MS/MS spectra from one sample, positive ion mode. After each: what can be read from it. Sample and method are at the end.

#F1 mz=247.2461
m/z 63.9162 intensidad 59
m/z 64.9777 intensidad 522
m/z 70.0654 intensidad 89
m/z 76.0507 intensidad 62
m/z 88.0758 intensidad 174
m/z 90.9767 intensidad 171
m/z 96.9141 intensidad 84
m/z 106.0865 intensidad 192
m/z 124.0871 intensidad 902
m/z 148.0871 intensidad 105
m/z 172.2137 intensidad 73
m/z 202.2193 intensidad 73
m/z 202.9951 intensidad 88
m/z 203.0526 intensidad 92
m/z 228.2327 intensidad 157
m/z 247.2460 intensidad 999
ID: Ion formula C14H32NO2+; adduct and structure open. The selected precursor is its M+1 isotope peak. RT 224 s.

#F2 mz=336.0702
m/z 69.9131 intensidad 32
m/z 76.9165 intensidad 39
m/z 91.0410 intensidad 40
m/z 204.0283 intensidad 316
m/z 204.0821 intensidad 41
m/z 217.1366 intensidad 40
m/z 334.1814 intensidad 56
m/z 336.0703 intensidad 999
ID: Neutral losses: C5H8O4 to 204.0283. Ranked ion formulas (unconfirmed): C16H15FNO4S+ (54% of fragment height). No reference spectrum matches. RT 27 s.

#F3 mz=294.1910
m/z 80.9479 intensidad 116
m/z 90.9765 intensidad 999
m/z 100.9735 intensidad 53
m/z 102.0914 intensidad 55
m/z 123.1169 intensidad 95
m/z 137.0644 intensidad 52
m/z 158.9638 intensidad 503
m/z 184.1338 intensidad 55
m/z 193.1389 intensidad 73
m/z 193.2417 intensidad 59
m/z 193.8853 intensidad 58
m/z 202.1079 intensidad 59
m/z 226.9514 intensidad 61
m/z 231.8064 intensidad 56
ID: Likely inorganic or metal-containing ion. Confidence 0.80. RT 160 s.

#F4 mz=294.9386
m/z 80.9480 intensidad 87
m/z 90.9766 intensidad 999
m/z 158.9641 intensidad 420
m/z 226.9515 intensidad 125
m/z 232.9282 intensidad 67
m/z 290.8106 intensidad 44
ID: Likely inorganic or metal-containing ion. Confidence 0.80. RT 202 s.

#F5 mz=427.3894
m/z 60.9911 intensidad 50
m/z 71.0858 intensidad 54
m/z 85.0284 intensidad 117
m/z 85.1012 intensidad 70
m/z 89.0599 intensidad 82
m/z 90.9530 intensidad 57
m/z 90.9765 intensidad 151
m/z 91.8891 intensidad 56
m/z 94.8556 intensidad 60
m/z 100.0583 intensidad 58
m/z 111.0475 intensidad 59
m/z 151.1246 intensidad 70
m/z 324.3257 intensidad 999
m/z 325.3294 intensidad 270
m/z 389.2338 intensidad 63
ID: Tentatively carboxymethyl-dimethyl-[3-(octadecanoylamino)propyl]azanium, CCCCCCCCCCCCCCCCCC(=O)NCCC[N+](C)(C)CC(=O)[O-] or a related isomer (C25H50N2O3, [M+H]+). Confidence 0.51. RT 345 s.
Ranked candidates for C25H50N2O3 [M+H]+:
  carboxymethyl-dimethyl-[3-(octadecanoylamino)propyl]azanium, CCCCCCCCCCCCCCCCCC(=O)NCCC[N+](C)(C)CC(=O)[O-] (51%)
  CC(C)CCCCCCCCCCCCCCC(=O)NCCC[N+](C)(C)CC(=O)[O-] (4%)
  none of these (45%)
Peak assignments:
  324.3257 = C21H42NO+
  85.1012 = C6H13+
  85.0284 = C4H5O2+
  71.0858 = C5H11+
  60.9911 = CHO3+

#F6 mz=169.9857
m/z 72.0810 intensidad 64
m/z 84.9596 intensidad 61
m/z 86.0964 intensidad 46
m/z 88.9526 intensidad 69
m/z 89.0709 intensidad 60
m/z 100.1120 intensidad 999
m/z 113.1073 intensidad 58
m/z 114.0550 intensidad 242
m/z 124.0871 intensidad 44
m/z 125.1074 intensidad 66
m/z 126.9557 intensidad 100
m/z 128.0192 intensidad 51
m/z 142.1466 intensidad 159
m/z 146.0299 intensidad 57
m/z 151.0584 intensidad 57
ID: Formula: undetermined. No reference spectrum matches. RT 19 s.

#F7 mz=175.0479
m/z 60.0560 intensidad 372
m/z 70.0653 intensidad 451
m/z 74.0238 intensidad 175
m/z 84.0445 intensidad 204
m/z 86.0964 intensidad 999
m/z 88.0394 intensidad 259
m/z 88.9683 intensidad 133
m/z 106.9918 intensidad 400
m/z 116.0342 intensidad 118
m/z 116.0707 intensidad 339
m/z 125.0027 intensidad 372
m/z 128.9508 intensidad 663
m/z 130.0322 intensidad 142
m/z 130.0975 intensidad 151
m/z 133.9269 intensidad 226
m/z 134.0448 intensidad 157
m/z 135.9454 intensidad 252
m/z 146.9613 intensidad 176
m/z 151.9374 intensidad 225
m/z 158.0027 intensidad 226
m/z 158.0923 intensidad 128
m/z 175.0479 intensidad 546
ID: Ion formula C7H8N2NaO2+; adduct and structure open. Another ion of the same compound would help confirm this. Some main peaks are unassigned, so the spectrum may be mixed. RT 24 s.

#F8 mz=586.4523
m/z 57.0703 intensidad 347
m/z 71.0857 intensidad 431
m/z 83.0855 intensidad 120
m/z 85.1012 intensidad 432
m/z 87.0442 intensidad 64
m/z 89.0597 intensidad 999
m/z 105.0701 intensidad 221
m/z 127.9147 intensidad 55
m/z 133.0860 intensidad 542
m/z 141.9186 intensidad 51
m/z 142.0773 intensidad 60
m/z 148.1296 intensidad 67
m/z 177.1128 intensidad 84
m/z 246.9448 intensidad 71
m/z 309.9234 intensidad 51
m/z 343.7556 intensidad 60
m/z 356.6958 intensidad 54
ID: Tentatively CCCCCCCCCCCOCCOCCOCCOCCOCCOCCOCCOCCOCCO or a related isomer (C29H60O10, [M+NH4]+). Class: Organooxygen compounds. Confidence 0.51. RT 327 s.
Ranked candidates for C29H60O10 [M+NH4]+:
  CCCCCCCCCCCOCCOCCOCCOCCOCCOCCOCCOCCOCCO (51%)
  none of these (49%)
Peak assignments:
  177.1128 = C8H17O4+
  133.0860 = C6H13O3+
  105.0701 = C8H9+
  89.0597 = C4H9O2+
  87.0442 = C4H7O2+
  85.1012 = C6H13+
  83.0855 = C6H11+
  71.0857 = C5H11+
  57.0703 = C4H9+

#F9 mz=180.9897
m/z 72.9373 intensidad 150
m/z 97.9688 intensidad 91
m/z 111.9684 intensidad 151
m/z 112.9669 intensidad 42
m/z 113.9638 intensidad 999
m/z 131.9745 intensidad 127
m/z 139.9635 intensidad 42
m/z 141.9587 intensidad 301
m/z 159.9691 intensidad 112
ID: Likely inorganic or metal-containing ion. Confidence 0.80. RT 288 s.

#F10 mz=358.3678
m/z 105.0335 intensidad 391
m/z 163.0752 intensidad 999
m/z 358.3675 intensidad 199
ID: Ion formula C22H48NO2+; adduct and structure open. RT 337 s.

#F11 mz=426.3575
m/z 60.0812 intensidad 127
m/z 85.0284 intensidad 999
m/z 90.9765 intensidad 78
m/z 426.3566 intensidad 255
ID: Ion formula C25H48NO4+; adduct and structure open. A better scan would help confirm this. Confidence 0.98. RT 331 s.
Peak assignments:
  426.3566 = C25H48NO4+ precursor
  85.0284 = C4H5O2+
  60.0812 = C3H10N+

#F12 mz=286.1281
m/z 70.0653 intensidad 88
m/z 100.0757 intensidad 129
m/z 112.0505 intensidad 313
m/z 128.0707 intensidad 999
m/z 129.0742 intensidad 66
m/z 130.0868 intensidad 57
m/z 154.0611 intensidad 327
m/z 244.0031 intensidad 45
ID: Low-mass fragments fit 154.0611 C6H8N3O2+, 130.0868 C6H12NO2+, 128.0707 C6H10NO2+, 112.0505 C4H6N3O+, 100.0757 C5H10NO+, 70.0653 C4H8N+. Formula: undetermined. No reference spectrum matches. RT 31 s.

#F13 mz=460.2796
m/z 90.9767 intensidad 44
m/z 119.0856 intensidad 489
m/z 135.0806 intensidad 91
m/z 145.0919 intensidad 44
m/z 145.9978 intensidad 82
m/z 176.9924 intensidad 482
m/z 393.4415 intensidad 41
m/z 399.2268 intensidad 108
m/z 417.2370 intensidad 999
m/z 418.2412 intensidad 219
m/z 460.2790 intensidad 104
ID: A weak lead: LPE O-16:1, C21H44NO6P, [M+Na]+. Confidence 0.51. RT 324 s.
Peak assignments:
  460.2790 = C21H44NNaO6P+ precursor
  417.2370 = C19H39NaO6P+ (loss of C2H5N)
  399.2268 = C19H37NaO5P+ (loss of C2H7NO)
  176.9924 = C3H7NaO5P+
  145.9978 = C2H6NNaO3P+
  135.0806 = C9H11O+
  119.0856 = C9H11+

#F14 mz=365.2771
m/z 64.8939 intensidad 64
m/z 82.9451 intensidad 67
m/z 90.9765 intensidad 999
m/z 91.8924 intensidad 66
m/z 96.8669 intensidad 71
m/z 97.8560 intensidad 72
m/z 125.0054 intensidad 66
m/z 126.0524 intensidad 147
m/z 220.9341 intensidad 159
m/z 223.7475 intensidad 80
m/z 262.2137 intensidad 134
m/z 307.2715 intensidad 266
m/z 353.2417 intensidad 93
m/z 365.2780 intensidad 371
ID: Ion formula probably C19H38N2NaO3+. Some main peaks are unassigned, so the spectrum may be mixed. RT 255 s.

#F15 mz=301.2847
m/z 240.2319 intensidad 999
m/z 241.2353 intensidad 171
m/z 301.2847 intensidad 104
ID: [M+H]+ of C17H36N2O2; probably lauramidopropyl dimethylamine oxide, CCCCCCCCCCCC(=O)NCCC[N+](C)(C)[O-] or a near isomer. Class: Fatty Acyls. Confidence 0.76. RT 255 s.
Ranked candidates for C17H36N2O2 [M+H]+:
  lauramidopropyl dimethylamine oxide, CCCCCCCCCCCC(=O)NCCC[N+](C)(C)[O-] (76%)
  none of these (24%)
Peak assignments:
  301.2847 = C17H37N2O2+ precursor
  240.2319 = C15H30NO+ (loss of C2H7NO)

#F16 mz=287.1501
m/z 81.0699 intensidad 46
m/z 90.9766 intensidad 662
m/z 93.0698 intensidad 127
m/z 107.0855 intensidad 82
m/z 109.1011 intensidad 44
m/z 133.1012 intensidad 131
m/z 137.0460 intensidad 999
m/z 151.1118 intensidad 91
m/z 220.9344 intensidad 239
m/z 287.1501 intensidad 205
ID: Low-mass fragments fit 151.1118 C10H15O+, 137.0460 C5H5N4O+, 133.1012 C10H13+, 107.0855 C8H11+, 93.0698 C7H9+. Formula: undetermined. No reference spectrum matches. RT 194 s.

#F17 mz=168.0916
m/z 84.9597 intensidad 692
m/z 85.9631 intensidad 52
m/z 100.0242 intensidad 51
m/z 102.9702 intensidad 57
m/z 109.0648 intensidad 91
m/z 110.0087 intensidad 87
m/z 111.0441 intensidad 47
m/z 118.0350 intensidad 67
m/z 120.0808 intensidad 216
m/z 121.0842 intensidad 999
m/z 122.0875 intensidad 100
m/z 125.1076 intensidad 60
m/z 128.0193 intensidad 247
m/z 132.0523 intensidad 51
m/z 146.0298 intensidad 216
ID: Formula: undetermined. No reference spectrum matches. RT 32 s.

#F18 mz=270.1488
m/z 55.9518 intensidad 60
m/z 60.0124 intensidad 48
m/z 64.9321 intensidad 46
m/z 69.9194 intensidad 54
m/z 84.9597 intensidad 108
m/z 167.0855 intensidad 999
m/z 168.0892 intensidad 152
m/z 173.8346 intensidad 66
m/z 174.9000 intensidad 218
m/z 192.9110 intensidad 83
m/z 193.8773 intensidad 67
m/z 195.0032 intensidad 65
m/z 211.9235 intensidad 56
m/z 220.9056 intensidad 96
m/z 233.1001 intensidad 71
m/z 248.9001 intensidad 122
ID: Ion formula probably C17H20NO2+. Confidence 0.86. RT 264 s.
Ranked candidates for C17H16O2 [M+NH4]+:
  benzhydryl 2-methylprop-2-enoate, C=C(C)C(=O)OC(c1ccccc1)c1ccccc1 (7%)
  benzhydryl cyclopropanecarboxylate, O=C(OC(c1ccccc1)c1ccccc1)C1CC1 (5%)
  none of these (88%)
Peak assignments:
  167.0855 = C13H11+

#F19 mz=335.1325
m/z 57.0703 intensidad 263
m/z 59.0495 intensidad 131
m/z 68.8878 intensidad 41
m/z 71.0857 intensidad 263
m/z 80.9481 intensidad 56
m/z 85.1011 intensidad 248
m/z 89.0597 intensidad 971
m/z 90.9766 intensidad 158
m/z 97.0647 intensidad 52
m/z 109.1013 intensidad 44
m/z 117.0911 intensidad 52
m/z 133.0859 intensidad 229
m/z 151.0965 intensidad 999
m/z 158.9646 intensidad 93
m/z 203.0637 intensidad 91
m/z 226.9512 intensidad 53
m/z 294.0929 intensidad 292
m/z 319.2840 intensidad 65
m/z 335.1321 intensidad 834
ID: Low-mass fragments fit 151.0965 C6H15O4+, 133.0859 C6H13O3+, 117.0911 C6H13O2+, 97.0647 C6H9O+, 89.0597 C4H9O2+, 85.1011 C6H13+, 71.0857 C5H11+, 59.0495 C3H7O+, 57.0703 C4H9+. Often a marker: 133.0859 (polyethylene glycol unit), 89.0597 (polyethylene glycol unit); isomers are possible. Ranked ion formulas (unconfirmed): C14H23O9+ (66% of fragment height). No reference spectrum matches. RT 363 s.

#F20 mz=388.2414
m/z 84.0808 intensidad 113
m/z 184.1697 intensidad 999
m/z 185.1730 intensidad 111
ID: Ranked ion formulas (unconfirmed): C22H34N3OS+ (84% of fragment height). Top candidate: [M+H]+ of C22H33N3OS. Assuming C22H34N3OS+: main product ions: 184.1697 C11H22NO+, 84.0808 C5H10N+. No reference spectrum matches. RT 217 s.

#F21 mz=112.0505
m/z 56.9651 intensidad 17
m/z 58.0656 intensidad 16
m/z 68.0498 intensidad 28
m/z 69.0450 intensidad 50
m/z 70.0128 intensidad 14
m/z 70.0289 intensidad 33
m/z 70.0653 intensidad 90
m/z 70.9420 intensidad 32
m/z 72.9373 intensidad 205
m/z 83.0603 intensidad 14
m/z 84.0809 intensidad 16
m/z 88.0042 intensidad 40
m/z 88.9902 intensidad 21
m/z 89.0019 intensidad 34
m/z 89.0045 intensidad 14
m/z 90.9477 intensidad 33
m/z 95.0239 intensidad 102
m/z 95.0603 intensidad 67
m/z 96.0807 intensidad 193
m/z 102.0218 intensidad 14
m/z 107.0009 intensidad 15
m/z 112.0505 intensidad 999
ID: Likely formula C4H5N3O ([M+H]+, ion C4H6N3O+). RT 17 s.

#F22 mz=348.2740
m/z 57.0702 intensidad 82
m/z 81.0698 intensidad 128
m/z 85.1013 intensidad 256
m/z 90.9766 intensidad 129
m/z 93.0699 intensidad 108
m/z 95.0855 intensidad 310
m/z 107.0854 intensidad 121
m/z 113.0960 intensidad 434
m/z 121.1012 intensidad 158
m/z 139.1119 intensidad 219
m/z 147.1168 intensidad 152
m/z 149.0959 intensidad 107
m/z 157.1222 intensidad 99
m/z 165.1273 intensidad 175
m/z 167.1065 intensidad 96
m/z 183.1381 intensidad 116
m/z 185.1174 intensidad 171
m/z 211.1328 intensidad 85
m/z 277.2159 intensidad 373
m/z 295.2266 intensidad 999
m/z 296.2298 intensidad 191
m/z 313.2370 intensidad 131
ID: A weak lead: FA 18:1;O3, C18H34O5, [M+NH4]+. Confidence 0.55. RT 267 s.
Peak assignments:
  313.2370 = C18H33O4+ (loss of H2O + NH3)
  295.2266 = C18H31O3+ (loss of 2 H2O + NH3)
  277.2159 = C18H29O2+ (loss of H9NO3)
  185.1174 = C10H17O3+
  183.1381 = C11H19O2+
  167.1065 = C10H15O2+
  165.1273 = C11H17O+
  157.1222 = C9H17O2+
  149.0959 = C10H13O+
  147.1168 = C11H15+
  139.1119 = C9H15O+
  121.1012 = C9H13+
  113.0960 = C7H13O+
  107.0854 = C8H11+
  95.0855 = C7H11+
  93.0699 = C7H9+
  85.1013 = C6H13+
  81.0698 = C6H9+
  57.0702 = C4H9+

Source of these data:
Species: Mus sp.
MS platform: Q Exactive
This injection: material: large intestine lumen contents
Dataset: Mice GI lumen contents
Tags: Metabolomics, Mice, Mice GI contents
